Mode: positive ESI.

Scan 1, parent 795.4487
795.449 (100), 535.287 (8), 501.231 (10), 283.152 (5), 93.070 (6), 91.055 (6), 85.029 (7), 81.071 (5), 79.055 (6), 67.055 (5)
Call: Low-mass fragments fit 93.070 C7H9+, 91.055 C7H7+. Possible markers: 91.055 (benzyl or tropylium). Formula: undetermined. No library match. Energy setting: 27.5.

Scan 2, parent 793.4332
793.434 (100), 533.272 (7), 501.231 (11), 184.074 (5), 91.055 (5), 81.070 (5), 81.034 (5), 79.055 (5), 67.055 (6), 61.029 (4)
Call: Low-mass fragments fit 91.055 C7H7+, 81.070 C6H9+, 79.055 C6H7+. Possible markers: 91.055 (benzyl or tropylium). Formula: undetermined. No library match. Energy setting: 27.5.

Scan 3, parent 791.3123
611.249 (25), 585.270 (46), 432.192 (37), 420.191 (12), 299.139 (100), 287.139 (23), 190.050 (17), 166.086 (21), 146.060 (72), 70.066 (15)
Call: Neutral losses: C6H12O6 to 611.249. Low-mass fragments fit 146.060 C9H8NO+. Formula: undetermined. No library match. Energy setting: 27.5.

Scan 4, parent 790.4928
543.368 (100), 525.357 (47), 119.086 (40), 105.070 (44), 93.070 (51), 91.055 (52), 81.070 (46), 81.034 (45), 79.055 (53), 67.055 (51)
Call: Low-mass fragments fit 119.086 C9H11+, 105.070 C8H9+, 93.070 C7H9+, 91.055 C7H7+, 81.070 C6H9+. Possible markers: 91.055 (benzyl or tropylium). Formula: undetermined. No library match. Energy setting: 27.5.

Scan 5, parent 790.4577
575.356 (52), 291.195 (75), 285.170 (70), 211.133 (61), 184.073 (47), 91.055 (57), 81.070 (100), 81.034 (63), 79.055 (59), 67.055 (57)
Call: Formula: undetermined. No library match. Energy setting: 27.5.

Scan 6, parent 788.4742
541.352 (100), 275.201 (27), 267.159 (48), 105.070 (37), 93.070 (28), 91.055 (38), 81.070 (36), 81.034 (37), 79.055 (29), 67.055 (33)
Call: Low-mass fragments fit 105.070 C8H9+, 93.070 C7H9+, 91.055 C7H7+. Possible markers: 91.055 (benzyl or tropylium). Formula: undetermined. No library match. Energy setting: 27.5.

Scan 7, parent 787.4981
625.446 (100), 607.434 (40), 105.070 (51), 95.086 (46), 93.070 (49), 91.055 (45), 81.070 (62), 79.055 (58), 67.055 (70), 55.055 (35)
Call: Neutral losses: C6H10O5 to 625.446. Low-mass fragments fit 105.070 C8H9+, 95.086 C7H11+, 93.070 C7H9+, 91.055 C7H7+. Possible markers: 91.055 (benzyl or tropylium). Formula: undetermined. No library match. Energy setting: 27.5.

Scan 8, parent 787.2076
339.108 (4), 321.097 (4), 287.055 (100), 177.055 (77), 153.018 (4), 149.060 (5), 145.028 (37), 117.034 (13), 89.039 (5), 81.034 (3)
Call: Tentatively COc1cc(C=CC(=O)OCC2OC(Oc3c(-c4ccc(O)cc4)oc4cc(OC5OC(CO)C(O)C(O)C5O)cc(O)c4c3=O)C(O)C(O)C2O)ccc1O or a related isomer (C37H38O19, [M+H]+). Class: Flavonoids. Energy setting: 27.5.
Chance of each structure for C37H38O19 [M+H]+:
  COc1cc(C=CC(=O)OCC2OC(OC3C(Oc4c(-c5ccc(O)cc5)oc5cc(O)cc(O)c5c4=O)OC(CO)C(O)C3O)C(O)C(O)C2O)ccc1O, p=0.09
  COc1cc(C=CC(=O)OCC2OC(Oc3c(-c4ccc(O)cc4)oc4cc(OC5OC(CO)C(O)C(O)C5O)cc(O)c4c3=O)C(O)C(O)C2O)ccc1O, p=0.05
  COc1cc(C=CC(=O)OC2C(Oc3cc(O)c4c(=O)c(OC5OC(CO)C(O)C(O)C5O)c(-c5ccc(O)cc5)oc4c3)OC(CO)C(O)C2O)ccc1O, p=0.05
  Allivictoside F, COc1cc(C=CC(=O)OC2C(Oc3c(-c4ccc(O)cc4)oc4cc(OC5OC(CO)C(O)C(O)C5O)cc(O)c4c3=O)OC(CO)C(O)C2O)ccc1O, p=0.04
  other, p=0.77
Peaks:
  89.039: C7H5+
  117.034: C8H5O+
  145.028: C9H5O2+
  149.060: C9H9O2+
  153.018: C7H5O4+
  177.055: C10H9O3+
  287.055: C15H11O6+

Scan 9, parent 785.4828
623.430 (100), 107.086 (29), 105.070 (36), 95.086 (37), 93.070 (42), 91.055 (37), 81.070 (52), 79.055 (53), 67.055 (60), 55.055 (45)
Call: Neutral losses: C6H10O5 to 623.430. Low-mass fragments fit 107.086 C8H11+, 105.070 C8H9+, 95.086 C7H11+, 93.070 C7H9+, 91.055 C7H7+. Possible markers: 91.055 (benzyl or tropylium). Formula: undetermined. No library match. Energy setting: 27.5.

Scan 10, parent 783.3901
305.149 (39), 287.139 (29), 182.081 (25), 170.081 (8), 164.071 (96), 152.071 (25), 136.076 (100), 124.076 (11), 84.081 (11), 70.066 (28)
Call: Low-mass fragments fit 170.081 C8H12NO3+, 152.071 C8H10NO2+, 136.076 C8H10NO+, 124.076 C7H10NO+. Possible markers: 136.076 (tyrosine immonium). Formula: undetermined. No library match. Energy setting: 27.5.

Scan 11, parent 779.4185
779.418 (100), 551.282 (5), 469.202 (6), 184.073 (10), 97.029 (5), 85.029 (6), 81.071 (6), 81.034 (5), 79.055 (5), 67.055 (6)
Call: Low-mass fragments fit 97.029 C5H5O2+, 85.029 C4H5O2+, 81.034 C5H5O+. Formula: undetermined. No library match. Energy setting: 27.5.

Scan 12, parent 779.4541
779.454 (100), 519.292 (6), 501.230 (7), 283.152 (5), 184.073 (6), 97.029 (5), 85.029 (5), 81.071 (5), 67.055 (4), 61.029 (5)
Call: Low-mass fragments fit 97.029 C5H5O2+. Formula: undetermined. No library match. Energy setting: 27.5.

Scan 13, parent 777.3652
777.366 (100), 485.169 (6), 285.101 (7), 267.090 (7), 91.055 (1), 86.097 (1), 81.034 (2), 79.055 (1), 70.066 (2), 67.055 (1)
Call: Low-mass fragments fit 91.055 C7H7+. Possible markers: 91.055 (benzyl or tropylium). Formula: undetermined. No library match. Energy setting: 27.5.

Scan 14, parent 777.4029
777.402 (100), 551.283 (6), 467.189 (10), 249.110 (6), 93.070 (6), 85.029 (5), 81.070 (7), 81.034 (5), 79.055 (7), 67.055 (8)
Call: Low-mass fragments fit 93.070 C7H9+, 85.029 C4H5O2+, 81.070 C6H9+, 81.034 C5H5O+. Formula: undetermined. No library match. Energy setting: 27.5.

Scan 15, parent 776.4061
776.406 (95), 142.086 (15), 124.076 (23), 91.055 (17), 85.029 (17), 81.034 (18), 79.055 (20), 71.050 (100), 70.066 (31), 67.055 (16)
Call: Low-mass fragments fit 142.086 C7H12NO2+, 124.076 C7H10NO+, 91.055 C7H7+, 85.029 C4H5O2+. Possible markers: 91.055 (benzyl or tropylium). Formula: undetermined. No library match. Energy setting: 27.5.

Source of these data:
Organism listed for the study: Vachellia farnesiana
Mass spectrometer: Q Exactive
Study: Reference metabolome of Vachellia farnesiana, several tissues, redundant spectra removed
